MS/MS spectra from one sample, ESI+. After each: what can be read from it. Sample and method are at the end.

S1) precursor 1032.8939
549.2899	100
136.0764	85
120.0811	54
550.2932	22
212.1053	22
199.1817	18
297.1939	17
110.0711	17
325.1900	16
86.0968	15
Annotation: Best ion formula, uncertain: C67H118NO6+. RT 289 s.
Peak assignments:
- m/z 325.1900 C17H27NO5+•
- m/z 297.1939 C16H27NO4+•
- m/z 212.1053 C11H16O4+•

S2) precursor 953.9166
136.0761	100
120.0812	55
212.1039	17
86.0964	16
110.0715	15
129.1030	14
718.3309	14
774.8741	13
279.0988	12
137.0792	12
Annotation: Low-mass fragments fit 129.1030 C6H13N2O+, 120.0812 C8H10N+, 86.0964 C5H12N+. Often a marker: 120.0812 (phenylalanine immonium), 86.0964 (leucine or isoleucine immonium); isomers are possible. Formula: undetermined. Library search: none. RT 286 s.

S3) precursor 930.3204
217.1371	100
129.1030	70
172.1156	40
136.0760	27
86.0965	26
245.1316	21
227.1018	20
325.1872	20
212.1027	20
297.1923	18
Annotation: Low-mass fragments fit 129.1030 C6H13N2O+, 86.0965 C5H12N+. Often a marker: 86.0965 (leucine or isoleucine immonium); isomers are possible. Formula: undetermined. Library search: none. RT 262 s.

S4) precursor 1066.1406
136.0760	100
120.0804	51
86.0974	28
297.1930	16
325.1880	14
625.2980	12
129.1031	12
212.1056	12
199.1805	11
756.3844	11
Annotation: Low-mass fragments fit 129.1031 C6H13N2O+, 120.0804 C8H10N+, 86.0974 C5H12N+. Often a marker: 120.0804 (phenylalanine immonium), 86.0974 (leucine or isoleucine immonium); isomers are possible. Formula: undetermined. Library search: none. RT 296 s.

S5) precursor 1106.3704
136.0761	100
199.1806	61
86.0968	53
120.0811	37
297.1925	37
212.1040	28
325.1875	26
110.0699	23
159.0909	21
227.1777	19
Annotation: Low-mass fragments fit 120.0811 C8H10N+, 86.0968 C5H12N+. Often a marker: 120.0811 (phenylalanine immonium), 86.0968 (leucine or isoleucine immonium); isomers are possible. Formula: undetermined. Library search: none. RT 307 s.

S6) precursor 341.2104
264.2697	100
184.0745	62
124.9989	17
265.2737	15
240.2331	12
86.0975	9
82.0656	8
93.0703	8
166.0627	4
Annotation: Low-mass fragments fit 93.0703 C7H9+, 86.0975 C5H12N+, 82.0656 C5H8N+. Formula: undetermined. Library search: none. RT 423 s.

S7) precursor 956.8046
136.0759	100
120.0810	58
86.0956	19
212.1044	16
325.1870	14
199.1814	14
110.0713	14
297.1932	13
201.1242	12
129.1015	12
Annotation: Low-mass fragments fit 120.0810 C8H10N+, 86.0956 C5H12N+. Often a marker: 120.0810 (phenylalanine immonium), 86.0956 (leucine or isoleucine immonium); isomers are possible. Formula: undetermined. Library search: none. RT 294 s.

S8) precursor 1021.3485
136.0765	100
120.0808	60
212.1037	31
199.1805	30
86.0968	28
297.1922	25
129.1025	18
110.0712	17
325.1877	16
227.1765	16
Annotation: Low-mass fragments fit 136.0765 C8H10NO+, 120.0808 C8H10N+, 86.0968 C5H12N+. Often a marker: 136.0765 (tyrosine immonium), 120.0808 (phenylalanine immonium), 86.0968 (leucine or isoleucine immonium); isomers are possible. Formula: undetermined. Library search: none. RT 297 s.

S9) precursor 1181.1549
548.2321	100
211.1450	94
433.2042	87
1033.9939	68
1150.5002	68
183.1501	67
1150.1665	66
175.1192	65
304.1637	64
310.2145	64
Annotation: Formula: undetermined. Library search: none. RT 268 s.

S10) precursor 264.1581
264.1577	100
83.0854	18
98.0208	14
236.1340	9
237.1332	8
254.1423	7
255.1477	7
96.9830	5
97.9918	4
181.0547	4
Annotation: C13H23NNaO3+; most likely C13H23NO3 as [M+Na]+. No structure assigned. Likely class: Carboxylic acids and derivatives. Another ion of the same compound would help confirm this. RT 290 s.
Peak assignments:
- m/z 264.1577 precursor
- m/z 98.0208 C2H5NNaO2+ loss of C11H18O
- m/z 83.0854 C6H11+ loss of C7H12NNaO3

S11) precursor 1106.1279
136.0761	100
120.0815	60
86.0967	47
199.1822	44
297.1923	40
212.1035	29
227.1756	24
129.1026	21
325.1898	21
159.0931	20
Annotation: Low-mass fragments fit 120.0815 C8H10N+, 86.0967 C5H12N+. Often a marker: 120.0815 (phenylalanine immonium), 86.0967 (leucine or isoleucine immonium); isomers are possible. Formula: undetermined. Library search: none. RT 301 s.

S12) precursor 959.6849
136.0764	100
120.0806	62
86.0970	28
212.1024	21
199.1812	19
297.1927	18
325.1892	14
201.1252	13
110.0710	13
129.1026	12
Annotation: Low-mass fragments fit 120.0806 C8H10N+, 86.0970 C5H12N+. Often a marker: 120.0806 (phenylalanine immonium), 86.0970 (leucine or isoleucine immonium); isomers are possible. Formula: undetermined. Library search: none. RT 294 s.

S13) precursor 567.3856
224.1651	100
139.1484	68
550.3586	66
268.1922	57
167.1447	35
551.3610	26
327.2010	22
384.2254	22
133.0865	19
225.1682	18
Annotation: Precursor loses NH3 to 550.3586. Low-mass fragments fit 139.1484 C10H19+. Formula: undetermined. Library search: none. RT 311 s.

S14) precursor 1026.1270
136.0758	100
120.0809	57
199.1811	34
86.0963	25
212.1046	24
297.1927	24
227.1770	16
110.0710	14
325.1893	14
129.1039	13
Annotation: Low-mass fragments fit 120.0809 C8H10N+, 86.0963 C5H12N+. Often a marker: 120.0809 (phenylalanine immonium), 86.0963 (leucine or isoleucine immonium); isomers are possible. Formula: undetermined. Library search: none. RT 297 s.

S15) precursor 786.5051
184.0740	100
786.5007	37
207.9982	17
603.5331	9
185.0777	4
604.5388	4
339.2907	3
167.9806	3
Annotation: Best ion formula, uncertain: C45H73NO8P+. RT 581 s.
Peak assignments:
- m/z 786.5007 precursor
- m/z 184.0740 C5H15NO4P+

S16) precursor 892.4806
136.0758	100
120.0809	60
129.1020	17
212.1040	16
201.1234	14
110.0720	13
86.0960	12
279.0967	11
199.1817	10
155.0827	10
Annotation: Low-mass fragments fit 120.0809 C8H10N+, 86.0960 C5H12N+. Often a marker: 120.0809 (phenylalanine immonium); isomers are possible. Formula: undetermined. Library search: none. RT 297 s.

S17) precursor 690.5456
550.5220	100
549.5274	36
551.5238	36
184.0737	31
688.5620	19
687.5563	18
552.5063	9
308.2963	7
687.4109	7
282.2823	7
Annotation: Best ion formula, uncertain: C38H77NO7P+. Likely class: Glycerophospholipids. RT 596 s.
Peak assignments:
- m/z 550.5220 C35H68NO3+ loss of C3H9O4P
- m/z 549.5274 C36H69O3+ loss of C2H8NO4P
- m/z 308.2963 C20H38NO+
- m/z 184.0737 C5H15NO4P+

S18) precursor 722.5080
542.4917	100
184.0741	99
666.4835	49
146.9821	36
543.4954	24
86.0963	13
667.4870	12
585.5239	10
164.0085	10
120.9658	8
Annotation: Low-mass fragments fit 86.0963 C5H12N+. Candidate ion formulas, none certain: C39H74NNaO7P+ (score 0.08, explains 94%). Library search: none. RT 450 s.

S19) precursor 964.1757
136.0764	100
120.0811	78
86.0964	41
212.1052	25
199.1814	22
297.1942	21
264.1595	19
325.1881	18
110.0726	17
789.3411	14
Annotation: Low-mass fragments fit 136.0764 C8H10NO+, 120.0811 C8H10N+, 86.0964 C5H12N+. Often a marker: 136.0764 (tyrosine immonium), 120.0811 (phenylalanine immonium), 86.0964 (leucine or isoleucine immonium); isomers are possible. Formula: undetermined. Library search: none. RT 290 s.

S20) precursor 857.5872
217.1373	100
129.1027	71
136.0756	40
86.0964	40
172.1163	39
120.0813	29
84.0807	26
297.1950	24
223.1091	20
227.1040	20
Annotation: Low-mass fragments fit 120.0813 C8H10N+, 86.0964 C5H12N+, 84.0807 C5H10N+. Often a marker: 120.0813 (phenylalanine immonium), 86.0964 (leucine or isoleucine immonium), 84.0807 (lysine or pipecolate immonium); isomers are possible. Formula: undetermined. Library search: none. RT 265 s.

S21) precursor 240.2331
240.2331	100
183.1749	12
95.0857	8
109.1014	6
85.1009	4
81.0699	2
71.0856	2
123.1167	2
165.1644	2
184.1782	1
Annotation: Best ion formula, uncertain: C15H30NO+. RT 318 s.
Peak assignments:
- m/z 240.2331 precursor
- m/z 183.1749 C12H23O+ loss of C3H7N
- m/z 165.1644 C12H21+ loss of C3H9NO
- m/z 123.1167 C9H15+ loss of C6H15NO
- m/z 109.1014 C8H13+ loss of C7H17NO
- m/z 95.0857 C7H11+ loss of C8H19NO
- m/z 85.1009 C6H13+ loss of C9H17NO
- m/z 81.0699 C6H9+ loss of C9H21NO
- m/z 71.0856 C5H11+ loss of C10H19NO

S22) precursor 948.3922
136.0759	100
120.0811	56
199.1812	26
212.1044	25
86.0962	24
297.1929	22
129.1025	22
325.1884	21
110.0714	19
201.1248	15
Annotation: Low-mass fragments fit 120.0811 C8H10N+, 86.0962 C5H12N+. Often a marker: 120.0811 (phenylalanine immonium), 86.0962 (leucine or isoleucine immonium); isomers are possible. Formula: undetermined. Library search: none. RT 293 s.

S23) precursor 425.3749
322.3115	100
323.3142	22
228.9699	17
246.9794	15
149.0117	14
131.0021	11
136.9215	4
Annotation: Candidate ion formulas, none certain: C25H49N2O3+ (score 0.25, explains 39%). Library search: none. RT 405 s.

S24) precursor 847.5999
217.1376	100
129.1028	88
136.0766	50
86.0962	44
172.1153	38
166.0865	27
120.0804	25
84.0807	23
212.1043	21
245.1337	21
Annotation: Low-mass fragments fit 136.0766 C8H10NO+, 120.0804 C8H10N+, 86.0962 C5H12N+, 84.0807 C5H10N+. Often a marker: 136.0766 (tyrosine immonium), 120.0804 (phenylalanine immonium), 86.0962 (leucine or isoleucine immonium); isomers are possible. Formula: undetermined. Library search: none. RT 266 s.

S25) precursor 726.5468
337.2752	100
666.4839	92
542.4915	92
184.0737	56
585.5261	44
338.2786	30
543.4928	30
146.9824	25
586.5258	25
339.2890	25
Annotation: Best ion formula, uncertain: C41H77NO7P+. Likely class: Glycerophospholipids. This scan alone may not settle the call. RT 478 s.
Peak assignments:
- m/z 666.4839 C38H69NO6P+ loss of C3H8O
- m/z 585.5261 C39H69O3+ loss of C2H8NO4P
- m/z 339.2890 C21H39O3+
- m/z 337.2752 C21H37O3+
- m/z 184.0737 C5H15NO4P+

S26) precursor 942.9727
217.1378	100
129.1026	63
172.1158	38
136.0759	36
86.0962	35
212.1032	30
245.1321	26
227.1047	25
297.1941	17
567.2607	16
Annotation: Low-mass fragments fit 86.0962 C5H12N+. Often a marker: 86.0962 (leucine or isoleucine immonium); isomers are possible. Formula: undetermined. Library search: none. RT 262 s.

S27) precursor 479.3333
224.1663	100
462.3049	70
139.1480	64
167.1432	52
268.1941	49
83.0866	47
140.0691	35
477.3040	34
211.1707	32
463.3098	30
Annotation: Precursor loses NH3 to 462.3049. Low-mass fragments fit 139.1480 C10H19+, 83.0866 C6H11+. Formula: undetermined. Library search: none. RT 308 s.

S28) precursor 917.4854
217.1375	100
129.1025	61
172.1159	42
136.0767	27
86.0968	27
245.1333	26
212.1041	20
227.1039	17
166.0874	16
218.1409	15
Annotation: Low-mass fragments fit 136.0767 C8H10NO+, 86.0968 C5H12N+. Often a marker: 136.0767 (tyrosine immonium), 86.0968 (leucine or isoleucine immonium); isomers are possible. Formula: undetermined. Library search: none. RT 263 s.

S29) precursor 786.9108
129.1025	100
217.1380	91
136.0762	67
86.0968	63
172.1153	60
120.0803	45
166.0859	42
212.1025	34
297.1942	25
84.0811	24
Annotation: Low-mass fragments fit 86.0968 C5H12N+, 84.0811 C5H10N+. Often a marker: 86.0968 (leucine or isoleucine immonium), 84.0811 (lysine or pipecolate immonium); isomers are possible. Formula: undetermined. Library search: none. RT 265 s.

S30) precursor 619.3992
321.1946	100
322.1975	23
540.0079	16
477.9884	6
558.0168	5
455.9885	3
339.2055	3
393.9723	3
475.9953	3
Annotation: [2M+Na]+ of C19H26N2O; best candidate, uncertain: CC1CCC(C(C)C)C(C(=O)Nc2ccc(CC#N)cc2)C1. Likely class: Benzene and substituted derivatives. Another ion of the same compound would help confirm this. RT 382 s.

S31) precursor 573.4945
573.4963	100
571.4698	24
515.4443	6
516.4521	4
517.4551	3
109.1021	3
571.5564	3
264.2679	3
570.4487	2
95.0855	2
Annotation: Low-mass fragments fit 109.1021 C8H13+, 95.0855 C7H11+. Formula: undetermined. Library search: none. RT 569 s.

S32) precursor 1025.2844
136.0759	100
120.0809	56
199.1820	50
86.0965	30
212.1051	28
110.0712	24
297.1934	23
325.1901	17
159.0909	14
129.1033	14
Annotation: Low-mass fragments fit 129.1033 C6H13N2O+, 120.0809 C8H10N+, 86.0965 C5H12N+. Often a marker: 120.0809 (phenylalanine immonium), 86.0965 (leucine or isoleucine immonium); isomers are possible. Formula: undetermined. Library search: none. RT 300 s.

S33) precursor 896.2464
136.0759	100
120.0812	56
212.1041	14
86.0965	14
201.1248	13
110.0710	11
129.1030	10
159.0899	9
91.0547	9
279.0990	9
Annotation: Low-mass fragments fit 129.1030 C6H13N2O+, 120.0812 C8H10N+, 91.0547 C7H7+, 86.0965 C5H12N+. Often a marker: 120.0812 (phenylalanine immonium); isomers are possible. Formula: undetermined. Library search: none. RT 287 s.

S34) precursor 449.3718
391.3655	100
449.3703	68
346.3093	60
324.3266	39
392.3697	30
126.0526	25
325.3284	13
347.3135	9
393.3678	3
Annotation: [M+Na]+ of C25H50N2O3; a weak lead is carboxymethyl-dimethyl-[3-(octadecanoylamino)propyl]azanium, CCCCCCCCCCCCCCCCCC(=O)NCCC[N+](C)(C)CC(=O)[O-] or something close to it. RT 432 s.
Peak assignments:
- m/z 449.3703 precursor
- m/z 391.3655 C23H48N2NaO+ loss of C2H2O2
- m/z 324.3266 C21H42NO+ loss of C4H8NNaO2
- m/z 126.0526 C4H9NNaO2+
Chance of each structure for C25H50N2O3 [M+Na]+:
- carboxymethyl-dimethyl-[3-(octadecanoylamino)propyl]azanium, CCCCCCCCCCCCCCCCCC(=O)NCCC[N+](C)(C)CC(=O)[O-], p=0.56
- something else, p=0.44

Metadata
Sample origin: Homo sapiens
Acquired on: maXis
Run details: material: saliva; time: time point 2; method: Vials; extract: methanol; treatment: after tooth brushing
Study: SEED - Saliva Metabolomics
Repository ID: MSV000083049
